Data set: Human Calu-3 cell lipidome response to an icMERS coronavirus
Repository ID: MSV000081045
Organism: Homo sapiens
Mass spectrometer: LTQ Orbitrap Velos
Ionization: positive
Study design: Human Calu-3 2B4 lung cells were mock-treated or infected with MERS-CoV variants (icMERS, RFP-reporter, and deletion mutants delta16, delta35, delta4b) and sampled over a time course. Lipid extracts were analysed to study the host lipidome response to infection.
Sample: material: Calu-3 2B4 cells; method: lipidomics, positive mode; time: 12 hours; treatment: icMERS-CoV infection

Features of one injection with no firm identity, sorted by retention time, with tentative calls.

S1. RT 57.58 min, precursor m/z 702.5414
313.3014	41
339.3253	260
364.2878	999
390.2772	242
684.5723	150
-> Ion C39H77NO7P+, likely [M+H]+ of C39H76NO7P; structure open. Class: Glycerophospholipids. This scan alone may not settle the call.
Annotated peaks: 339.3253 C22H43O2+; 390.2772 C20H41NO4P+

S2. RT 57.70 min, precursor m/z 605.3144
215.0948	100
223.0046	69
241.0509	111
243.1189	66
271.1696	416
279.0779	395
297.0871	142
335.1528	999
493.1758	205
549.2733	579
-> The ion is C33H51O6P2+. This scan alone may not settle the call.

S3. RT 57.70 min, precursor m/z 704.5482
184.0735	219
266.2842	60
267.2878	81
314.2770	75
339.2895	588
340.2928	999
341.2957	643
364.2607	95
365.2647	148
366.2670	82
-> Ion formula probably C39H77NO7P+. What was isolated is the M+2 isotope of that ion.

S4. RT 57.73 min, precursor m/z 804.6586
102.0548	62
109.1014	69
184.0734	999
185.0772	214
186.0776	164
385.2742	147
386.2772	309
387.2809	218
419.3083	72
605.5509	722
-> By mass alone: 109.1014 C8H13+, 102.0548 C4H8NO2+.

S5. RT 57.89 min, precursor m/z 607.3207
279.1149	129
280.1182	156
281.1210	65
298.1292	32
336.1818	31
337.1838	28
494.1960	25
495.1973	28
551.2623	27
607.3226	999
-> Ion formula probably C33H51O6P2+. What was isolated is the M+2 isotope of that ion.

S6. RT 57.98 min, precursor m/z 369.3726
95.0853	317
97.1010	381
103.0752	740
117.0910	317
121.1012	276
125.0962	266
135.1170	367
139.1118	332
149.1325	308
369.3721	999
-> Ion formula probably C24H49O2+.
Annotated peaks: 95.0853 C7H11+; 97.1010 C7H13+; 103.0752 C5H11O2+; 117.0910 C6H13O2+; 121.1012 C9H13+; 125.0962 C8H13O+; 135.1170 C10H15+; 139.1118 C9H15O+; 149.1325 C11H17+; 369.3721 C24H49O2+ (precursor)

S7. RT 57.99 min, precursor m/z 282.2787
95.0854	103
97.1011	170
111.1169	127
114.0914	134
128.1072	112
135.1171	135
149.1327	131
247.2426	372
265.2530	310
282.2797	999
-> A weak lead: FA 18:1 amide, C18H35NO, [M+H]+.
Annotated peaks: 95.0854 C7H11+ (loss of C11H25NO); 97.1011 C7H13+ (loss of C11H23NO); 111.1169 C8H15+ (loss of C10H21NO); 114.0914 C6H12NO+ (loss of C12H24); 128.1072 C7H14NO+ (loss of C11H22); 135.1171 C10H15+ (loss of C8H21NO); 149.1327 C11H17+ (loss of C7H19NO); 247.2426 C18H31+ (loss of H2O + NH3); 265.2530 C18H33O+ (loss of NH3); 282.2797 C18H36NO+ (precursor)

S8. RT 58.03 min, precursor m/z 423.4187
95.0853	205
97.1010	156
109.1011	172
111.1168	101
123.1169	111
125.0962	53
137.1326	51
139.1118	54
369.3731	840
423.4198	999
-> Candidate ion formulas, none certain: C28H55O2+ (score 0.87, explains 100%). Under C28H55O2+: fragments: 369.3731 C24H49O2+, 139.1118 C9H15O+, 137.1326 C10H17+, 125.0962 C8H13O+, 123.1169 C9H15+, 111.1168 C8H15+, 109.1011 C8H13+, 97.1010 C7H13+, 95.0853 C7H11+.

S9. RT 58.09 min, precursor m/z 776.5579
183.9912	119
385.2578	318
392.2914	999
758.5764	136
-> Ion formula probably C45H79NO7P+. This scan alone may not settle the call.
Annotated peaks: 183.9912 C7H5O4P+•; 392.2914 C20H43NO4P+

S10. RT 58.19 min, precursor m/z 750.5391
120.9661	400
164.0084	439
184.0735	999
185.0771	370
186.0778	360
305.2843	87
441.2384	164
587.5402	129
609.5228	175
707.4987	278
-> The ion is C41H78NNaO7P+. This scan alone may not settle the call.
Annotated peaks: 164.0084 C2H8NNaO4P+; 305.2843 C21H37O+; 707.4987 C39H73NaO7P+ (loss of C2H5N)

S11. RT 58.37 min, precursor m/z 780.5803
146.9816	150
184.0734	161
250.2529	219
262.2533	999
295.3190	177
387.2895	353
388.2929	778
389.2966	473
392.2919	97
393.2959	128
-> Ion formula probably C45H81NO7P+. What was isolated is the M+2 isotope of that ion.

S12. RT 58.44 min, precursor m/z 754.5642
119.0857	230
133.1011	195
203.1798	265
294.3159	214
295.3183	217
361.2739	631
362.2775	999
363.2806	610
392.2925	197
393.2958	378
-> By mass alone: 133.1011 C10H13+, 119.0857 C9H11+.

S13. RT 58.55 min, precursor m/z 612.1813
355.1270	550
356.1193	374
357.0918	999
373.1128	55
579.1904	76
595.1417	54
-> Reads as siloxane background ion. This scan alone may not settle the call.

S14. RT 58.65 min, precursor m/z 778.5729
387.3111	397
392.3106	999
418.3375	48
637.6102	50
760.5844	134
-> The ion is C45H81NO7P+. This scan alone may not settle the call.

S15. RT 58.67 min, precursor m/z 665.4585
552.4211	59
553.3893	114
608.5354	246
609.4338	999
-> Ion formula probably C42H64O4P+. What was isolated is the M+2 isotope of that ion.

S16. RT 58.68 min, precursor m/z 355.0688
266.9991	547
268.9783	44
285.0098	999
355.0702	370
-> Reads as siloxane background ion.

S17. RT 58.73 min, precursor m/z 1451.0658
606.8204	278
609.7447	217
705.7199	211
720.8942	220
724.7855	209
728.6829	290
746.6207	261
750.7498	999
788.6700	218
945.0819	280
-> Ion formula probably C79H154NO17P2+. Some main peaks are unassigned, so the spectrum may be mixed.

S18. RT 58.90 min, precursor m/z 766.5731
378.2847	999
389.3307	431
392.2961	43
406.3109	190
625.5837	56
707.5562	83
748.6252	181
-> Ion formula probably C44H81NO7P+.

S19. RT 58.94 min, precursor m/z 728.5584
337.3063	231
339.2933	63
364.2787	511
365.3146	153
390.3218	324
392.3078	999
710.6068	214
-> Ion formula probably C41H79NO7P+. This scan alone may not settle the call.

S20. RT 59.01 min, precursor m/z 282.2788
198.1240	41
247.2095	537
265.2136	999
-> Ion formula probably C18H36NO+. This scan alone may not settle the call. Some main peaks are unassigned, so the spectrum may be mixed.

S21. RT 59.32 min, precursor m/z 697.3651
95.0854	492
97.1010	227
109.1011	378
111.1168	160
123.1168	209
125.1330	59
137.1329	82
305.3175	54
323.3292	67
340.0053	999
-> By mass alone: 137.1329 C10H17+, 125.1330 C9H17+, 123.1168 C9H15+, 111.1168 C8H15+, 109.1011 C8H13+, 97.1010 C7H13+, 95.0854 C7H11+.

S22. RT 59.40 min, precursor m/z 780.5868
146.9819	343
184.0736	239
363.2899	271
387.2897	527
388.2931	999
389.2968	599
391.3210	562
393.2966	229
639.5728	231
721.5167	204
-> Ion formula probably C45H83NO7P+. This scan alone may not settle the call.
Annotated peaks: 184.0736 C5H15NO4P+; 363.2899 C23H39O3+; 387.2897 C25H39O3+; 391.3210 C25H43O3+; 639.5728 C43H75O3+ (loss of C2H8NO4P); 721.5167 C42H74O7P+ (loss of C3H9N)

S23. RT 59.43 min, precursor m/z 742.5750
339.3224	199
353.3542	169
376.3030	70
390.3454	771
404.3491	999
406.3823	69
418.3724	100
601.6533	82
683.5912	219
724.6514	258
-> Ion formula probably C42H81NO7P+. This scan alone may not settle the call.

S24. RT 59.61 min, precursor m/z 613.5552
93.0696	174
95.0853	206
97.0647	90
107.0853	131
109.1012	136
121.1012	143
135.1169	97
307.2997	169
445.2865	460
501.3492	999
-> By mass alone: 135.1169 C10H15+, 121.1012 C9H13+, 109.1012 C8H13+, 107.0853 C8H11+, 97.0647 C6H9O+, 95.0853 C7H11+, 93.0696 C7H9+.

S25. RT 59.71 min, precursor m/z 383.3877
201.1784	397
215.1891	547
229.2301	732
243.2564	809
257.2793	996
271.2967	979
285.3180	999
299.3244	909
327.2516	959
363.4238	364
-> Ion formula probably C25H51O2+. This scan alone may not settle the call. Some main peaks are unassigned, so the spectrum may be mixed.

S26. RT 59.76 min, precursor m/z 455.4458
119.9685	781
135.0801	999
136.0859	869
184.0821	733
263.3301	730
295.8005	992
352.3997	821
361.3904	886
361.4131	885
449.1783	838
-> Ion formula probably C29H59O3+. This scan alone may not settle the call.

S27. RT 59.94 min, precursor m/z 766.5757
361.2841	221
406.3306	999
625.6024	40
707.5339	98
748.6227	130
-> The ion is C44H81NO7P+. This scan alone may not settle the call.
Annotated peaks: 406.3306 C25H44NO3+

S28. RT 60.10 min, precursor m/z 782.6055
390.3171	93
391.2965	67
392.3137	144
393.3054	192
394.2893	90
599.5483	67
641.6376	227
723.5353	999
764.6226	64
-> Ion formula probably C45H85NO7P+. This scan alone may not settle the call.
Annotated peaks: 390.3171 C28H40N+; 391.2965 C21H44O4P+; 723.5353 C42H76O7P+ (loss of C3H9N)

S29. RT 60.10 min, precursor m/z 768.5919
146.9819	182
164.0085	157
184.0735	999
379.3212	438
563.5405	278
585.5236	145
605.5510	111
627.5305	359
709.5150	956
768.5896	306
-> A weak lead: PC 36:2, C44H84NO8P, [M+H-H2O]+. This scan alone may not settle the call.
Annotated peaks: 184.0735 C5H15NO4P+; 379.3212 C24H43O3+; 563.5405 C37H71O3+; 585.5236 C39H69O3+ (loss of C5H14NO4P); 605.5510 C39H73O4+ (loss of C5H10NO3P); 709.5150 C41H74O7P+ (loss of C3H9N); 768.5896 C44H83NO7P+ (precursor)

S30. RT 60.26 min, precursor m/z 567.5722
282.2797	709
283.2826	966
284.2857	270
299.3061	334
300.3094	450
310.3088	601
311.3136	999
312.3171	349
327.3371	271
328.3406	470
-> The ion is C36H73N2O2+. What was isolated is the M+2 isotope of that ion.
